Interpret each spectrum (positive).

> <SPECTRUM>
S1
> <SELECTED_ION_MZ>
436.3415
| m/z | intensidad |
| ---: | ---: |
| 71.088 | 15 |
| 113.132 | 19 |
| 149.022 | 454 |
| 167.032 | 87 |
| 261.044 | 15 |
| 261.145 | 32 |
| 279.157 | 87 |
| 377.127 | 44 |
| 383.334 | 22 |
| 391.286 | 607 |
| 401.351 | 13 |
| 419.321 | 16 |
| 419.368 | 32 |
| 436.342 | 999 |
Ion C26H46NO4+, likely [M+NH4]+ of C26H42O4; structure open. A better scan would help confirm this. RT = 3.5 min.
Fragment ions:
- 149.022 C8H5O3+
- 279.157 C16H23O4+ (C10H23N lost)
- 391.286 C24H39O4+ (C2H7N lost)
- 436.342 C26H46NO4+ precursor

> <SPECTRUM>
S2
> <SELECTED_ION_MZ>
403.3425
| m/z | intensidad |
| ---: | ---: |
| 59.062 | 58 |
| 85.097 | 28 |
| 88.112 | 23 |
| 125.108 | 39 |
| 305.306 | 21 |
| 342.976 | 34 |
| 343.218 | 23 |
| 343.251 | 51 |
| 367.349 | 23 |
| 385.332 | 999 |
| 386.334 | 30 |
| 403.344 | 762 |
Ion C23H47O5+, likely [M+H]+ of C23H46O5; structure open. A better scan would help confirm this. RT = 3.5 min.
Ranked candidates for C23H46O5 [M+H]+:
- [3-hydroxy-2,2-bis(hydroxymethyl)propyl] octadecanoate, CCCCCCCCCCCCCCCCCC(=O)OCC(CO)(CO)CO (0.17)
- [2-hydroxy-3-(2-hydroxyethoxy)propyl] octadecanoate, CCCCCCCCCCCCCCCCCC(=O)OCC(O)COCCO (0.04)
- CC(C)CCCCCCCCCCCCCCC(=O)OCC(CO)(CO)CO (0.04)
- something else (0.75)
Fragment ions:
- 385.332 C23H45O4+ (H2O lost)
- 403.344 C23H47O5+ precursor

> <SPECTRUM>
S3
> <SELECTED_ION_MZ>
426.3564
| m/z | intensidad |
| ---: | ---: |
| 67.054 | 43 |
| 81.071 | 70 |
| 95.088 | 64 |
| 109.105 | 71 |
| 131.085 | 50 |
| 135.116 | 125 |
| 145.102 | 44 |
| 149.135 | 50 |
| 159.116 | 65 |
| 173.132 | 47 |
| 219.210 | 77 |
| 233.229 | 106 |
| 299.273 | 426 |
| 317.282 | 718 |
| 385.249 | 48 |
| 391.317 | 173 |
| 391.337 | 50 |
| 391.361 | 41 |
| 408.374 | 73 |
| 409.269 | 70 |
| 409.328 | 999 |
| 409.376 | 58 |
A weak lead: MG 22:3, C25H44O4, [M+NH4]+. RT = 3.5 min.
Fragment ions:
- 67.054 C5H7+
- 81.071 C6H9+
- 131.085 C10H11+
- 135.116 C10H15+
- 145.102 C11H13+
- 159.116 C12H15+
- 173.132 C13H17+
- 219.210 C16H27+
- 299.273 C22H35+ (C3H13NO4 lost)
- 317.282 C22H37O+ (C3H11NO3 lost)
- 409.328 C25H45O4+ (NH3 lost)

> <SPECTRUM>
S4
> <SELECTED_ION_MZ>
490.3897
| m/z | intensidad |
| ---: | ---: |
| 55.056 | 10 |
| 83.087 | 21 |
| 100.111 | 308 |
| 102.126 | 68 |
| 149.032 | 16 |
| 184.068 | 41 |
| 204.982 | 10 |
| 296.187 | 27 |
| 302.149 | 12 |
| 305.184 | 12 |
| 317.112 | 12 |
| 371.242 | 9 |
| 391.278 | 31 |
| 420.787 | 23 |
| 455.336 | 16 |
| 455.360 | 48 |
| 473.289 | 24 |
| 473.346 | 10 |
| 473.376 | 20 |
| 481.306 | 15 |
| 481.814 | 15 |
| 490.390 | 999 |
Ion formula probably C30H52NO4+. A better scan would help confirm this. RT = 3.5 min.
Fragment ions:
- 100.111 C6H14N+
- 296.187 C16H26NO4+ (C14H26 lost)
- 490.390 C30H52NO4+ precursor

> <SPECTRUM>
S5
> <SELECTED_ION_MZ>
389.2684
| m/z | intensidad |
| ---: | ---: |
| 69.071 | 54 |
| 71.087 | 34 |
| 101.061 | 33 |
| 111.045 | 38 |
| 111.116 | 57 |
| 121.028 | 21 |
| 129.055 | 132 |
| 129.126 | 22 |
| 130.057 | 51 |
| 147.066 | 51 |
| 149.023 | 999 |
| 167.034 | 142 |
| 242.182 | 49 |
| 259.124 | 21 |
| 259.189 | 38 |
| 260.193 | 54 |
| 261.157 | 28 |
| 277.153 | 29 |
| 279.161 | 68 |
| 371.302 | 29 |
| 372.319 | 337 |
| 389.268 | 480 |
[M+H]+ of C24H36O4; a weak lead is 2-O-(2-cyclohexylethyl) 1-O-octyl benzene-1,2-dicarboxylate, CCCCCCCCOC(=O)c1ccccc1C(=O)OCCC1CCCCC1 or something close to it. Likely class: Benzene and substituted derivatives. RT = 3.5 min.
Ranked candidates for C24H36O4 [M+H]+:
- 2-O-(2-cyclohexylethyl) 1-O-octyl benzene-1,2-dicarboxylate, CCCCCCCCOC(=O)c1ccccc1C(=O)OCCC1CCCCC1 (0.14)
- 2-[(E)-hexadec-7-enoxy]carbonylbenzoic acid, CCCCCCCCC=CCCCCCCOC(=O)c1ccccc1C(=O)O (0.11)
- something else (0.75)
Fragment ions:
- 69.071 C5H9+
- 111.116 C8H15+
- 129.055 C6H9O3+
- 147.066 C6H11O4+
- 149.023 C8H5O3+
- 167.034 C8H7O4+
- 279.161 C16H23O4+ (C8H14 lost)
- 389.268 C24H37O4+ precursor

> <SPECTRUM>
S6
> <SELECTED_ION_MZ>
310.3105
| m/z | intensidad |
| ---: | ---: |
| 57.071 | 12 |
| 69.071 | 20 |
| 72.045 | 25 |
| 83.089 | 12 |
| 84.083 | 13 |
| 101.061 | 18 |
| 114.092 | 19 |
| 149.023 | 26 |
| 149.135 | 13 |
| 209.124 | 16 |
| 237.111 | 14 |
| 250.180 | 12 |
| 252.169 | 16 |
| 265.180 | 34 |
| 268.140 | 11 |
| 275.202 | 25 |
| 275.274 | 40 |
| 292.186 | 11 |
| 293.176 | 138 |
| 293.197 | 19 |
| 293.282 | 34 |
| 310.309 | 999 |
Ion formula probably C20H40NO+. RT = 3.6 min

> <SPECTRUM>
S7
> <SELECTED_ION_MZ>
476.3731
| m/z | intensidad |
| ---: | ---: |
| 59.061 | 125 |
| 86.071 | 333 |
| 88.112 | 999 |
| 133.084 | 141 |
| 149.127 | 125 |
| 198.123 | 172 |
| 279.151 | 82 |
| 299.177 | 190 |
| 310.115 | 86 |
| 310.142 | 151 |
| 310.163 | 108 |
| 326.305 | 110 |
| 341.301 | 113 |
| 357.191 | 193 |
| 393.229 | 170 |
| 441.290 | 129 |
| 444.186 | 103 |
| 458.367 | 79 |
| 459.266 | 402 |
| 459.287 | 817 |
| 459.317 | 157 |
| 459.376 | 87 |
Ion formula probably C29H50NO4+. RT = 3.6 min

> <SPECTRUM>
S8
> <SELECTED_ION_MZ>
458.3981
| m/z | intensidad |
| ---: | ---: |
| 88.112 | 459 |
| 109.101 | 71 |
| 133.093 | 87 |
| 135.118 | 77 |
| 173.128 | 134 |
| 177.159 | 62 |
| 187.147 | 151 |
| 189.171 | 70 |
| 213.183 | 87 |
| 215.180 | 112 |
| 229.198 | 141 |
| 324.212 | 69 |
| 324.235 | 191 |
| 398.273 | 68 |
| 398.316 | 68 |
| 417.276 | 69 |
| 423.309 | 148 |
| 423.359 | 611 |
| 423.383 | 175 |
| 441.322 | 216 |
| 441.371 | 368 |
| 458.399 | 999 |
Ion formula probably C30H52NO2+. RT = 3.6 min.
Fragment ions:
- 88.112 C5H14N+
- 109.101 C8H13+
- 135.118 C10H15+
- 187.147 C14H19+
- 213.183 C13H25O2+
- 215.180 C16H23+
- 423.359 C30H47O+ (H2O + NH3 lost)
- 441.371 C30H49O2+ (NH3 lost)
- 458.399 C30H52NO2+ precursor

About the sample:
This injection: method: positive mode QTOF lipidomics; run type: pooled QC
Title: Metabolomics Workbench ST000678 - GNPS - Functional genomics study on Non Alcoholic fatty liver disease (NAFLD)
